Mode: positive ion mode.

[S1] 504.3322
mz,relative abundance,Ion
57.070,3,
69.070,4,C5H9+
74.096,10,C4H12N+
81.070,3,
86.060,11,C4H8NO+
93.070,3,
95.085,4,C7H11+
107.085,3,
135.080,4,
170.117,5,C9H16NO2+
173.096,3,
191.106,13,C12H15O2+
195.003,22,
214.107,16,C10H16NO4+
308.294,100,C20H38NO+ (C9H8O5 lost)
309.298,15,
412.283,14,C26H38NO3+ (C3H8O3 lost)
413.288,5,
430.294,4,
431.300,3,
463.281,4,
464.243,3,
Interpretation: Best ion formula, uncertain: C29H46NO6+. This scan alone may not settle the call. tR 6.7 min.

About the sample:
Organism: Alternaria
Mass spectrometer: Q Exactive
Run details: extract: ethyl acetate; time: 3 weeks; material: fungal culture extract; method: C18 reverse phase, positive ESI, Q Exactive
Title: Chemical and Genetic Fungal Diversity
